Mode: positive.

Scan(spectrum="S1", precMz=167.1063, z="1+", energy=60, ions={93.0698: (100, "C7H9+ loss of C3H6O2"), 121.1010: (95, "C9H13+ loss of CH2O2"), 84.9596: 80, 91.0541: (34, "C7H7+ loss of C3H8O2"), 79.0541: (32, "C6H7+ loss of C4H8O2"), 105.0697: (26, "C8H9+ loss of C2H6O2"), 81.0697: (20, "C6H9+ loss of C4H6O2"), 95.0490: (20, "C6H7O+ loss of C4H8O"), 111.0803: (18, "C7H11O+ loss of C3H4O"), 105.0446: 18})
Result: C10H15O2+; most likely C10H14O2 as [M+H]+. No structure assigned. Estimated probability 0.87. Retention 382 s.

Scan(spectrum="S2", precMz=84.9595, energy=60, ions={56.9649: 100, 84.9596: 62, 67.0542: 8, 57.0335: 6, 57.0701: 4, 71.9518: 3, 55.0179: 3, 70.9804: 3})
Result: Likely inorganic or metal-containing ion. Estimated probability 0.80. Retention 384 s.

Scan(spectrum="S3", precMz=489.2299, z="1+", energy=60, ions={489.2301: (100, "precursor"), 363.1251: (8, "C13H24NaO10+ loss of C8H14O"), 321.1158: (2, "C11H22NaO9+ loss of C10H16O2"), 145.0858: (1, "C7H13O3+"), 131.0490: (1, "C9H7O+"), 56.9650: 1, 91.0543: (1, "C7H7+"), 93.0698: (1, "C7H9+"), 85.0286: (1, "C4H5O2+"), 71.0492: (1, "C4H7O+")})
Result: Tentative composition C21H38NaO11+. This ion alone may not settle the call. Estimated probability 0.74. Retention 384 s.

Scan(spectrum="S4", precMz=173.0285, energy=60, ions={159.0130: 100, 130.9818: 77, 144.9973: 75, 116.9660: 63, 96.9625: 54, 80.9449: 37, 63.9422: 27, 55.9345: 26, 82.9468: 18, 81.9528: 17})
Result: Likely inorganic or metal-containing ion. Estimated probability 0.80. Retention 384 s.

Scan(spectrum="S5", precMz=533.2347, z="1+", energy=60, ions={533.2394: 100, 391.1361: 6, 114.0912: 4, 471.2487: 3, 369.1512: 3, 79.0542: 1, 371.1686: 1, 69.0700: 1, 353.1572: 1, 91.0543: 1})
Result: By mass alone: 114.0912 C6H12NO+, 91.0543 C7H7+, 79.0542 C6H7+, 69.0700 C5H9+. Retention 384 s.

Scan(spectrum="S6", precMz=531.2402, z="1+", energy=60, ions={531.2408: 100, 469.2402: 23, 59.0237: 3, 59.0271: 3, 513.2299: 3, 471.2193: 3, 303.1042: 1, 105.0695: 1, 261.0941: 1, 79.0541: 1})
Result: Losses from the precursor: H2O to 513.2299, C2H4O2 to 471.2193. Retention 384 s.

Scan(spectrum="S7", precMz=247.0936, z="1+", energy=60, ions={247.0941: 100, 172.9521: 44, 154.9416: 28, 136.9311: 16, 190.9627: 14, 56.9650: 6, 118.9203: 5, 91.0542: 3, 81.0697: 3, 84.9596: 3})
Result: By mass alone: 91.0542 C7H7+, 81.0697 C6H9+. Retention 384 s.

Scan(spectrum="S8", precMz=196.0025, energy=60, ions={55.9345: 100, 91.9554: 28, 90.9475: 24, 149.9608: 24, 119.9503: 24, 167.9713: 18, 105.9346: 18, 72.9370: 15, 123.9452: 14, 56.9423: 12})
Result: Likely inorganic or metal-containing ion. Estimated probability 0.80. Retention 385 s.

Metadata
Acquired on: Thermo Q Exactive Orbitrap
Sample metadata: run type: pooled QC; method: positive mode; chromatography: Reversed phase; ACQUITY UPLC BEH C18 (100 x 2.1mm,1.7um); material: Plant
Study: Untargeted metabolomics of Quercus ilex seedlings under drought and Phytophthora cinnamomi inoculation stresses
